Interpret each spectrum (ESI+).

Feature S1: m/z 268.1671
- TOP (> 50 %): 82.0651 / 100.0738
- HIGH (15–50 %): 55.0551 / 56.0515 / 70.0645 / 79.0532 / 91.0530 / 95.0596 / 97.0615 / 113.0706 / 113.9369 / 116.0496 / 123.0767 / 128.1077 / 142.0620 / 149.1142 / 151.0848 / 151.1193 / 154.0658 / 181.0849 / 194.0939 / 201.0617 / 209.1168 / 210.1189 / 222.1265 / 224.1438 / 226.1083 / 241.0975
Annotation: Precursor loses C2H6O to 222.1265. By mass alone: 116.0496 C8H6N+, 82.0651 C5H8N+, 70.0645 C4H8N+, 55.0551 C4H7+. Often a marker: 70.0645 (proline immonium); isomers are possible. RT 69 s.

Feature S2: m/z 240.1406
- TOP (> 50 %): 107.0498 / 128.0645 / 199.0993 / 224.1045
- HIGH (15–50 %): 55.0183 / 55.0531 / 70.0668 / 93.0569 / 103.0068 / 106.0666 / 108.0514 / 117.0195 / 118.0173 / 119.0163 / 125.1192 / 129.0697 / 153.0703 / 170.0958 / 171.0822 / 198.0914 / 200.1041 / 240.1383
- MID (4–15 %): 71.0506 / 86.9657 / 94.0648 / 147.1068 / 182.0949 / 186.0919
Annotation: By mass alone: 55.0531 C4H7+, 55.0183 C3H3O+. RT 56 s.

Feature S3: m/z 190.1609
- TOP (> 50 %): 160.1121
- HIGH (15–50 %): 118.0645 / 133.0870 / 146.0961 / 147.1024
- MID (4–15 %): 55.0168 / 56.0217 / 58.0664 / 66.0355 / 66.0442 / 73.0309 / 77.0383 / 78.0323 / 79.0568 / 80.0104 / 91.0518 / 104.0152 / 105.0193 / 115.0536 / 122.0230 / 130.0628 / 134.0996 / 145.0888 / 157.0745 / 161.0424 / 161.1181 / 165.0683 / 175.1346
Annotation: By mass alone: 160.1121 C11H14N+, 58.0664 C3H8N+. RT 69 s.

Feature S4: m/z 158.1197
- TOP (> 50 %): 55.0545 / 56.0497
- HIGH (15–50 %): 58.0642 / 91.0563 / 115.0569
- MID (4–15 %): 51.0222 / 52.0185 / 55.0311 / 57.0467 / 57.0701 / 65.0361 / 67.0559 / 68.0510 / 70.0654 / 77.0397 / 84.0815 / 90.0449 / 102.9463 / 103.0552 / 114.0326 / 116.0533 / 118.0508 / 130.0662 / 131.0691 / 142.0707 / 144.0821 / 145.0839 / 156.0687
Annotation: By mass alone: 84.0815 C5H10N+, 56.0497 C3H6N+, 55.0545 C4H7+. RT 82 s.

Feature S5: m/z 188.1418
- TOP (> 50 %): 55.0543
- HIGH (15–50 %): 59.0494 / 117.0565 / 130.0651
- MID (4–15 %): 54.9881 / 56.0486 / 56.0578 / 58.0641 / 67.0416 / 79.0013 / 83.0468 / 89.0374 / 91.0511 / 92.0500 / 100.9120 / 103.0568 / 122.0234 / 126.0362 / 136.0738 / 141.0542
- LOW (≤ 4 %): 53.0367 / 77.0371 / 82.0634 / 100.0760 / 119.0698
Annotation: By mass alone: 130.0651 C9H8N+, 58.0641 C3H8N+, 56.0486 C3H6N+, 55.0543 C4H7+. Often a marker: 130.0651 (indole methylene); isomers are possible. RT 49 s.

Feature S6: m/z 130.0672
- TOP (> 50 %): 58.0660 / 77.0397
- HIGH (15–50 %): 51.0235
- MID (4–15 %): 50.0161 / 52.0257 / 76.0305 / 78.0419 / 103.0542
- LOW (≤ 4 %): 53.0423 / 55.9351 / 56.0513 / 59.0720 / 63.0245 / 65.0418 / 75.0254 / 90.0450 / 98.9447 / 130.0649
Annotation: By mass alone: 51.0235 C4H3+. Formula candidates: C6H12NS+ (score 0.29, explains 36%). RT 71 s.

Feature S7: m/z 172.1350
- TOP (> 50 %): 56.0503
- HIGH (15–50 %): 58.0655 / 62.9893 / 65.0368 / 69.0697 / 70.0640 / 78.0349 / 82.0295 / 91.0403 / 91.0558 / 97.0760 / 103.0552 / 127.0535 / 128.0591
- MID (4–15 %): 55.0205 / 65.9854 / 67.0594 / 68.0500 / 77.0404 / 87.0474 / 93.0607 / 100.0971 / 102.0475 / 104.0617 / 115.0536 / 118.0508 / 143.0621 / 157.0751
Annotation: By mass alone: 69.0697 C5H9+, 68.0500 C4H6N+, 58.0655 C3H8N+, 56.0503 C3H6N+. RT 96 s.

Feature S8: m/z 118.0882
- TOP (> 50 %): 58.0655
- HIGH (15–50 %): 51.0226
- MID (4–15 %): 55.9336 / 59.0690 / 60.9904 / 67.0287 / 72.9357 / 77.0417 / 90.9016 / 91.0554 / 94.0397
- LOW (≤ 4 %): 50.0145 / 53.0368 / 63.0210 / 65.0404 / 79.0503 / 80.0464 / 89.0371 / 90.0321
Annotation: By mass alone: 58.0655 C3H8N+. RT 50 s.

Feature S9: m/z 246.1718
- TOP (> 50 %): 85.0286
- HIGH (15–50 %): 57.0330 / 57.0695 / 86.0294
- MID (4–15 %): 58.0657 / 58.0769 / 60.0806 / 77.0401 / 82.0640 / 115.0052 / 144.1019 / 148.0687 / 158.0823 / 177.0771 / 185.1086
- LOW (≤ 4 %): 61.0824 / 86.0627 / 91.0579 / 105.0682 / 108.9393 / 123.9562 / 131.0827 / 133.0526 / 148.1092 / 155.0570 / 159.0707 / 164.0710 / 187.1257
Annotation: By mass alone: 85.0286 C4H5O2+, 60.0806 C3H10N+, 58.0657 C3H8N+, 57.0695 C4H9+, 57.0330 C3H5O+. Often a marker: 85.0286 (the acylcarnitine marker); isomers are possible. RT 53 s.

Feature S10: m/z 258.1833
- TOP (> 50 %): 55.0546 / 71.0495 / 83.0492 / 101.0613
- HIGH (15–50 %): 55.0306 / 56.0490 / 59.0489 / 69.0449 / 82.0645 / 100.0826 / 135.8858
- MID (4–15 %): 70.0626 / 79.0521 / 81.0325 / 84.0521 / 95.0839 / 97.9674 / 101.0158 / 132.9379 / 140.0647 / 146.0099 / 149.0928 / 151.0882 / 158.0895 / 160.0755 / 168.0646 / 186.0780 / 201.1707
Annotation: By mass alone: 69.0449 C3H5N2+, 59.0489 C3H7O+, 56.0490 C3H6N+, 55.0546 C4H7+. RT 57 s.

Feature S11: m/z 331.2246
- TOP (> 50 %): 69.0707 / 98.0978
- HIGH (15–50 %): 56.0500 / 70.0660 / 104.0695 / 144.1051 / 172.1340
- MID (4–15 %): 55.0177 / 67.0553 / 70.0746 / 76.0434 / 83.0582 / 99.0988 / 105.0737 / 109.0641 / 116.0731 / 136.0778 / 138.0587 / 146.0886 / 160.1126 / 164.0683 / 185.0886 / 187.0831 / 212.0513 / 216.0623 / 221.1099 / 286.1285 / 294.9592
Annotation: By mass alone: 104.0695 C4H10NO2+, 98.0978 C6H12N+, 70.0660 C4H8N+, 69.0707 C5H9+, 67.0553 C5H7+, 56.0500 C3H6N+, 55.0177 C3H3O+. Often a marker: 70.0660 (proline immonium); isomers are possible. RT 95 s.

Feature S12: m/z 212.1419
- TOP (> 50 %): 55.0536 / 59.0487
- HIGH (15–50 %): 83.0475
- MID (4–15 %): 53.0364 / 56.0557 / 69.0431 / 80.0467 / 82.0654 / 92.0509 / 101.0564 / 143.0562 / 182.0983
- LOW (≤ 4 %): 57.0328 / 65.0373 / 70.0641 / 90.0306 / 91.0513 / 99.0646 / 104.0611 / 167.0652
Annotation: By mass alone: 82.0654 C5H8N+, 55.0536 C4H7+. RT 90 s.

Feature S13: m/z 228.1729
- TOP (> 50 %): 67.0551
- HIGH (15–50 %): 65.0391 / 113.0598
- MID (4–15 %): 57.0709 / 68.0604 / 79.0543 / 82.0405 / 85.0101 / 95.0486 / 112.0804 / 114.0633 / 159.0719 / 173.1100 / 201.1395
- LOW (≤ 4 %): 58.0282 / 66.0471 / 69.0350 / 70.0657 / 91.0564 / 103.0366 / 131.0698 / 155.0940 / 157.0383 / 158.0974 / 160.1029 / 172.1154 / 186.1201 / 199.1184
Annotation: Formula candidates: C16H22N+ (score 0.61, explains 36%). The first would be C16H21N as [M+H]+. Assuming C16H22N+: peaks explained: 79.0543 C6H7+, 67.0551 C5H7+, 65.0391 C5H5+, 57.0709 C4H9+. RT 96 s.

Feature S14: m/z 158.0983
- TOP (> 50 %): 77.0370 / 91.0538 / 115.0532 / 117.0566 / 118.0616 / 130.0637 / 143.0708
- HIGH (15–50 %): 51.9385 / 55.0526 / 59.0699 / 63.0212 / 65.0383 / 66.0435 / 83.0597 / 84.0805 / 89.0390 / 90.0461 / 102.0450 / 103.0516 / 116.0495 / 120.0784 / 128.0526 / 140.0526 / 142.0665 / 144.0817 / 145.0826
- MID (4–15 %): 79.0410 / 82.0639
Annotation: By mass alone: 144.0817 C10H10N+, 116.0495 C8H6N+, 89.0390 C7H5+, 84.0805 C5H10N+. Often a marker: 84.0805 (lysine or pipecolate immonium); isomers are possible. RT 66 s.

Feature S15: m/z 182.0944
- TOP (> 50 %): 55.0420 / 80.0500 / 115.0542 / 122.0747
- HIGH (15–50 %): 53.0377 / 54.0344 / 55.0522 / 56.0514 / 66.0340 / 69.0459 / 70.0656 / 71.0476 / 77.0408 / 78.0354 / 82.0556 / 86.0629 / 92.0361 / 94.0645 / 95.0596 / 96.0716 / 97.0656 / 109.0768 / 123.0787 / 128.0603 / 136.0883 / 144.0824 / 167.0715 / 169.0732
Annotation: Ion formula probably C11H13NNa+. Another ion of the same compound would help confirm this. Some main peaks are unassigned, so the spectrum may be mixed. RT 71 s.

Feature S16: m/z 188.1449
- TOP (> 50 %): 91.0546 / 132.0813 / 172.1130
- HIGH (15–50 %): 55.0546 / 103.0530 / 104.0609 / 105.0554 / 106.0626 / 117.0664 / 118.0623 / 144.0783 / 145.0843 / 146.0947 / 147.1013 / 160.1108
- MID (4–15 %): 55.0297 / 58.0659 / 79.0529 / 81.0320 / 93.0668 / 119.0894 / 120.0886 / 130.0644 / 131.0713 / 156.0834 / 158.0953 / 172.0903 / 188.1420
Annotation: By mass alone: 132.0813 C9H10N+, 91.0546 C7H7+, 58.0659 C3H8N+, 55.0546 C4H7+. Often a marker: 91.0546 (benzyl or tropylium); isomers are possible. RT 66 s.

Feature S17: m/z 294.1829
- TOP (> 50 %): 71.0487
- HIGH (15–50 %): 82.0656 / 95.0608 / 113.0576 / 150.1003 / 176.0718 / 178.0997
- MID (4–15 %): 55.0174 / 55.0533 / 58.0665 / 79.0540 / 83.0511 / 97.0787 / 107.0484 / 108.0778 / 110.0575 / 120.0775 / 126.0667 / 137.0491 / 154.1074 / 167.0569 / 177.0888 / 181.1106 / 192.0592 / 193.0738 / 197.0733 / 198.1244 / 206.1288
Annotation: By mass alone: 95.0608 C5H7N2+, 82.0656 C5H8N+, 79.0540 C6H7+, 58.0665 C3H8N+, 55.0533 C4H7+, 55.0174 C3H3O+. RT 79 s.

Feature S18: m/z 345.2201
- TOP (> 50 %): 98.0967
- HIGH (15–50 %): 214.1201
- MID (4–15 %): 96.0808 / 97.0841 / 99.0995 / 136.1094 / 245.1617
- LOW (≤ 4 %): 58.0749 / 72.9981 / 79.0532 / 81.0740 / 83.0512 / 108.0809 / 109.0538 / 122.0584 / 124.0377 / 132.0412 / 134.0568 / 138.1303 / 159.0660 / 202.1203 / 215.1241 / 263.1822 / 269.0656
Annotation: By mass alone: 98.0967 C6H12N+, 96.0808 C6H10N+. RT 85 s.

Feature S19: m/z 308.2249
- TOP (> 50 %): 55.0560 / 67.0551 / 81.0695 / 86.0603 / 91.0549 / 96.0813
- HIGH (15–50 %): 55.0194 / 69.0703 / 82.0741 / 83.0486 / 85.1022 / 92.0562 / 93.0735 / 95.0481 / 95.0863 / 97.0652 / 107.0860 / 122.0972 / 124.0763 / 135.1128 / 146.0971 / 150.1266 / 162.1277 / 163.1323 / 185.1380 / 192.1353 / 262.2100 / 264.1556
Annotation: By mass alone: 163.1323 C8H19O3+, 162.1277 C11H16N+, 146.0971 C10H12N+, 122.0972 C8H12N+, 107.0860 C8H11+, 96.0813 C6H10N+, 95.0863 C7H11+, 91.0549 C7H7+, 86.0603 C4H8NO+, 85.1022 C6H13+, 69.0703 C5H9+, 67.0551 C5H7+. Often a marker: 91.0549 (benzyl or tropylium); isomers are possible. RT 92 s.

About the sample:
Source given for the study: Marine sponges, algae and tunicates
Study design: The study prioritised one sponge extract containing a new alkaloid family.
Preparation in this study: Ethanol extracts partitioned with n-BuOH, analysed by UPLC-QTOF-MS/MS (Agilent 6545); pure compounds run as authentic standards.
Method: UPLC-QTOF MS/MS, Agilent 6545
Material: marine sponge n-BuOH extract
Extract: n-BuOH partition of EtOH extract
Project: Marine Specimens Lab
